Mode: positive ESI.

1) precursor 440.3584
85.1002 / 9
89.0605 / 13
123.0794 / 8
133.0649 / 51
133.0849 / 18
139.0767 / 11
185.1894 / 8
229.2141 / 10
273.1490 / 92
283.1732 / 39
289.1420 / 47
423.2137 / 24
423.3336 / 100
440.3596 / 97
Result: Tentatively CCCCCCCCCCOCCOCCOCCOCCOCCOCCO or a related isomer (C22H46O7, [M+NH4]+). Retention 1.2 min.

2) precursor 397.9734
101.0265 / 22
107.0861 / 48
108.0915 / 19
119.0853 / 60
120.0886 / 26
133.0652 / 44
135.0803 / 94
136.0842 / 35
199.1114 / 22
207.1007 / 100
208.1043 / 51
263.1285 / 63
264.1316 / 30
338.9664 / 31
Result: Small ions: 119.0853 C9H11+, 107.0861 C8H11+. Retention 1.2 min.

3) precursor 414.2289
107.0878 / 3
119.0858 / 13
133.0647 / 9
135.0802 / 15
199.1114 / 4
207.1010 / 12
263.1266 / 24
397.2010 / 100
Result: Likely formula C24H28O5 ([M+NH4]+, ion C24H32NO5+). (p = 0.86). Retention 1.2 min.
Peak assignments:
  119.0858 C9H11+
  133.0647 C9H9O+
  135.0802 C9H11O+
  207.1010 C12H15O3+
  263.1266 C15H19O4+ loss of C9H13NO
  397.2010 C24H29O5+ loss of NH3

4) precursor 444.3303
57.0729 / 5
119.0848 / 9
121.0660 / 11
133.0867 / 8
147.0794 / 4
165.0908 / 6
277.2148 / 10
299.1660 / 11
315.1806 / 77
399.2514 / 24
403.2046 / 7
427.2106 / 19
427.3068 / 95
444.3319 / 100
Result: Likely CC(C)(C)CC(C)(C)c1ccc(OCCOCCOCCOCCOCCO)cc1 (C24H42O6, [M+NH4]+). (p = 0.76). Retention 1.2 min.
Possible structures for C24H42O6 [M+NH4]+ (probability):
  CC(C)(C)CC(C)(C)c1ccc(OCCOCCOCCOCCOCCO)cc1, p=76%
  other, p=24%
Peak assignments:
  119.0848 C9H11+
  121.0660 C8H9O+
  147.0794 C10H11O+
  165.0908 C10H13O2+
  315.1806 C16H27O6+ from *c1ccc(OCCOCCOCCOCCOCCO)cc1
  427.3068 C24H43O6+ loss of NH3
  444.3319 C24H46NO6+ (precursor)

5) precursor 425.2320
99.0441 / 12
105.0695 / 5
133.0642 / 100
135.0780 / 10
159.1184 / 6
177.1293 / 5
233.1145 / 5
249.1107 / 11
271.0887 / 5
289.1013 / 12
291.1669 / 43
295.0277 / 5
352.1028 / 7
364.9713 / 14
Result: Tentative composition C26H33O5+. This scan alone may not settle the call. (p = 0.72). Retention 1.3 min.
Peak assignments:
  99.0441 C5H7O2+
  105.0695 C8H9+
  133.0642 C9H9O+
  249.1107 C14H17O4+ loss of C12H16O

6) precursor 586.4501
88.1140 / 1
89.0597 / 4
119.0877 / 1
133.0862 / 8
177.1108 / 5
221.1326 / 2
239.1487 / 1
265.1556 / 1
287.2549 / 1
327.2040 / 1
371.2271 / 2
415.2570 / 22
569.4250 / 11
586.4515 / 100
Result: Tentatively CCCCCCCCCCCOCCOCCOCCOCCOCCOCCOCCOCCOCCO or a related isomer (C29H60O10, [M+NH4]+). Class: Organooxygen compounds. (p = 0.50). Retention 1.3 min.
Possible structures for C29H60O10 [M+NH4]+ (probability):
  CCCCCCCCCCCOCCOCCOCCOCCOCCOCCOCCOCCOCCO, p=24%
  CCCCCCCCCC(C)OCCOCCOCCOCCOCCOCCOCCOCCOCCO (in silico), p=5%
  other, p=71%
Peak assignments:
  89.0597 C4H9O2+
  133.0862 C6H13O3+
  221.1326 C17H17+
  239.1487 C10H23O6+
  327.2040 C14H31O8+
  371.2271 C16H35O9+
  415.2570 C18H39O10+ loss of C11H25N
  569.4250 C29H61O10+ loss of NH3
  586.4515 C29H64NO10+ (precursor)

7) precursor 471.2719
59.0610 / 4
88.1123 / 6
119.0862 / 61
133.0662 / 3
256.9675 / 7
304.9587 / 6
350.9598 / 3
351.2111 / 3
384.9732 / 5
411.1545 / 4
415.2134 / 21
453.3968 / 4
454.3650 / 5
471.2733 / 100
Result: Small ions: 119.0862 C9H11+, 88.1123 C5H14N+, 59.0610 C2H7N2+. Retention 1.3 min.

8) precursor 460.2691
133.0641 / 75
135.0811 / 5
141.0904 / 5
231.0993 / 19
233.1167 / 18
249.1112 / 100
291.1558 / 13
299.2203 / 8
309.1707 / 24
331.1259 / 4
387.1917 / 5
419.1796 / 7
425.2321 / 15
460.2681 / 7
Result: Likely formula C26H34O6 ([M+NH4]+, ion C26H38NO6+). (p = 0.82). Retention 1.4 min.
Peak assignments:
  133.0641 C9H9O+
  135.0811 C9H11O+
  141.0904 C8H13O2+
  233.1167 C14H17O3+
  249.1112 C14H17O4+
  299.2203 C17H31O4+ loss of C9H7NO2
  309.1707 C17H25O5+ loss of C9H13NO
  425.2321 C26H33O5+ loss of H2O + NH3
  460.2681 C26H38NO6+ (precursor)

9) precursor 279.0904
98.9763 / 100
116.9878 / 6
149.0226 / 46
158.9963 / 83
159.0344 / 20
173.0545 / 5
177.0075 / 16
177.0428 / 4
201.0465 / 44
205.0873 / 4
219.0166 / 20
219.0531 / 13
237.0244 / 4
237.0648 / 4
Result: Likely metal adduct ion. (p = 0.56). Retention 1.4 min.

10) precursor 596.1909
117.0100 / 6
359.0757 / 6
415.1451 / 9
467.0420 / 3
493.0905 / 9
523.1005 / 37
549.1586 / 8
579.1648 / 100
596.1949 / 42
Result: Losses from the precursor: NH3 to 579.1648. Retention 1.4 min.

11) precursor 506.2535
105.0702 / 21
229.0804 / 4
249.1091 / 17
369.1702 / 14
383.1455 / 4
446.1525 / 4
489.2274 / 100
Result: Tentative composition C30H36NO6+. (p = 0.57). Retention 1.5 min.
Peak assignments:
  105.0702 C8H9+
  369.1702 C22H25O5+ loss of C8H11NO
  489.2274 C30H33O6+ loss of NH3

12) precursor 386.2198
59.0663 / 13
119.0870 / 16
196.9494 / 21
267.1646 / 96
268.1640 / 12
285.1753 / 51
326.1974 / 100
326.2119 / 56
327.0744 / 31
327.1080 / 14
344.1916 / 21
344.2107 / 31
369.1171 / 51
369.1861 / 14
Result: Losses from the precursor: C2H2O to 344.2107, C2H4O2 to 326.1974. Retention 1.5 min.

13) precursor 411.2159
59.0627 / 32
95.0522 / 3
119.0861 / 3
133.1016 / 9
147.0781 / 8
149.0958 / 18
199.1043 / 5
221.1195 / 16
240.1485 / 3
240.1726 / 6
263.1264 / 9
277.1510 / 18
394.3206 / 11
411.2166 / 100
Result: Small ions: 133.1016 C10H13+, 119.0861 C9H11+. Retention 1.5 min.

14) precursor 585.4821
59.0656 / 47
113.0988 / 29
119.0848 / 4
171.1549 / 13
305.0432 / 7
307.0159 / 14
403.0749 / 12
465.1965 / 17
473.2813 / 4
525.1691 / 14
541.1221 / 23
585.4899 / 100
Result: Tentative composition C33H65N2O6+. This ion alone may not settle the call. Retention 1.5 min.

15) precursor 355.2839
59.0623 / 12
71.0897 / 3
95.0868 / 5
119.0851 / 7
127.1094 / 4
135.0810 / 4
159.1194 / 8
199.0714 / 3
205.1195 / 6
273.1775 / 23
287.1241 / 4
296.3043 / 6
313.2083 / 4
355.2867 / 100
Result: Tentative composition C21H39O4+. Retention 1.5 min.

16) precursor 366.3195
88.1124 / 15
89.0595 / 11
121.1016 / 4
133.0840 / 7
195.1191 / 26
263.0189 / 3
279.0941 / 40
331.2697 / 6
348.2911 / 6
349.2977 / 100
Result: Small ions: 89.0595 C4H9O2+, 88.1124 C5H14N+. Retention 1.6 min.

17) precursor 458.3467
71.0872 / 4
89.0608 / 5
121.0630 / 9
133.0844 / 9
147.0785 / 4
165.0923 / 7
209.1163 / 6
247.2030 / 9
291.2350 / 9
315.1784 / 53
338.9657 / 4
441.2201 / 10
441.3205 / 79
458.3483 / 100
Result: Tentative composition C25H48NO6+. This spectrum alone may not be enough to confirm it. (p = 0.65). Retention 1.6 min.
Possible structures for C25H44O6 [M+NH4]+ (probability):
  CCCCCCCCCc1ccc(OCCOCCOCCOCCOCCO)cc1, p=15%
  other, p=85%
Peak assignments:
  209.1163 C12H17O3+
  315.1784 C16H27O6+ loss of C9H21N
  441.3205 C25H45O6+ loss of NH3
  458.3483 C25H48NO6+ (precursor)

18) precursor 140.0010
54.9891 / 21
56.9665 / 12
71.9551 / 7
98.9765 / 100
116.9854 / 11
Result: Likely inorganic or metal-containing ion. (p = 0.80). Retention 1.6 min.

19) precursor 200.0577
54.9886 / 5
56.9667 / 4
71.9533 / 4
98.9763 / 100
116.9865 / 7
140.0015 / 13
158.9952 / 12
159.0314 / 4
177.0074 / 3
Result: Probably not a sample metabolite as such: calcium adduct ion, CaC7H14NO3+. (p = 0.58). Retention 1.6 min.

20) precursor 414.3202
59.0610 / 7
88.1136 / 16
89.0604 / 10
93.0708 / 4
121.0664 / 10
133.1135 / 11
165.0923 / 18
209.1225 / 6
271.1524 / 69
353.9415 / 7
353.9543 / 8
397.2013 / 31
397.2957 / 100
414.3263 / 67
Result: Losses from the precursor: NH3 to 397.2957. Small ions: 165.0923 C10H13O2+, 89.0604 C4H9O2+, 59.0610 C2H7N2+. Retention 1.6 min.

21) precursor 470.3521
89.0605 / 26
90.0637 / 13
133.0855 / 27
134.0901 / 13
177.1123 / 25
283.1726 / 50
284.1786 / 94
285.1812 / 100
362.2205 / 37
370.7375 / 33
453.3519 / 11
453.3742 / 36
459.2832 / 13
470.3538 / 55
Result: Small ions: 89.0605 C4H9O2+. Commonly read as 89.0605 (polyethylene glycol unit), though other structures fit. Retention 1.7 min.

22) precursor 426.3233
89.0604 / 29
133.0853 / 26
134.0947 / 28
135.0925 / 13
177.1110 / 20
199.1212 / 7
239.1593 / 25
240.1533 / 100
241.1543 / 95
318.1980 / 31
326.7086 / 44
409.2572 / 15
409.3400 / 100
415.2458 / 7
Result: Tentative composition C24H44NO5+. This spectrum alone may not be enough to confirm it. Some main peaks are unassigned, so the spectrum may be mixed. Retention 1.8 min.

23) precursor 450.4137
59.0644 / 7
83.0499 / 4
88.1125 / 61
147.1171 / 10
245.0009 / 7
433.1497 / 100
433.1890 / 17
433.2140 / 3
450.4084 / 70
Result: Small ions: 147.1171 C11H15+, 88.1125 C5H14N+. Retention 1.8 min.

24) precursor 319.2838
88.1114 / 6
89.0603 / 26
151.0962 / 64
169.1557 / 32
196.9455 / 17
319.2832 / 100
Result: Likely formula C18H38O4 ([M+H]+, ion C18H39O4+). (p = 0.81). Retention 1.9 min.
Possible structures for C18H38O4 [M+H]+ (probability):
  Triethylene Glycol Monododecyl Ether, CCCCCCCCCCCCOCCOCCOCCO, p=30%
  2-[2-[2-(10-methylundecoxy)ethoxy]ethoxy]ethanol, CC(C)CCCCCCCCCOCCOCCOCCO, p=3%
  other, p=67%
Peak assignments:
  151.0962 C6H15O4+ loss of C12H24
  319.2832 C18H39O4+ (precursor)

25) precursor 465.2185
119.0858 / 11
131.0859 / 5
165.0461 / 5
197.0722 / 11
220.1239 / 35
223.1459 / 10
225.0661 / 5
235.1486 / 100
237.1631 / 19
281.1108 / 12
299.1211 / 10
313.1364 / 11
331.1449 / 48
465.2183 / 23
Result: Candidate ion formulas, none certain: C28H34O4P+ (score 0.69, explains 92%). Top candidate: [M+H]+ of C28H33O4P. If C28H34O4P+: fragments: 331.1449 C19H24O3P+, 235.1486 C18H19+, 225.0661 C11H14O3P+, 223.1459 C10H24O3P+, 131.0859 C10H11+, 119.0858 C9H11+. Retention 1.9 min.

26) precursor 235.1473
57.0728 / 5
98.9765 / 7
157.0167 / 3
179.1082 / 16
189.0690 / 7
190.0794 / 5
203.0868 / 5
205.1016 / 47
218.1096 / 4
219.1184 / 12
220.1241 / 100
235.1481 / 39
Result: Tentative composition C18H19+. (p = 0.70). Retention 1.9 min.
Peak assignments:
  205.1016 C16H13+ loss of C2H6
  219.1184 C17H15+ loss of CH4
  220.1241 C17H16+•
  235.1481 C18H19+ (precursor)

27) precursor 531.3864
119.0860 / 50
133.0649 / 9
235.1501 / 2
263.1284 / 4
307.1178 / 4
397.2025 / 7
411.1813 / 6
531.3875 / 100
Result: Likely formula C27H56O8 ([M+Na]+, ion C27H56NaO8+). Class: Organooxygen compounds. This ion alone may not settle the call. (p = 0.86). Retention 2.1 min.
Peak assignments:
  119.0860 C9H11+
  133.0649 C9H9O+
  531.3875 C27H56NaO8+ (precursor)

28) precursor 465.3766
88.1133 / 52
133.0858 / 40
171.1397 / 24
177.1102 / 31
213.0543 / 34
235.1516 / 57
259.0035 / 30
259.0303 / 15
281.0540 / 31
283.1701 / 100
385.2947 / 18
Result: Tentative composition C25H53O7+. Retention 2.1 min.

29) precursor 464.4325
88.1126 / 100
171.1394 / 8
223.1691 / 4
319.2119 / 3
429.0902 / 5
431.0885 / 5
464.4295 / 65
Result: Small ions: 88.1126 C5H14N+. Retention 2.2 min.

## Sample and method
Sample origin: Homo sapiens
Study design: Human vitreous was collected during surgery from patients with different eye diseases and profiled for amino acids and lipids. The design compares diagnosis groups: epiretinal membrane, proliferative diabetic retinopathy and retinal detachment. No treatments were applied.
Material: vitreous body
Method: positive mode
Clinical group: proliferative diabetic retinopathy
Title: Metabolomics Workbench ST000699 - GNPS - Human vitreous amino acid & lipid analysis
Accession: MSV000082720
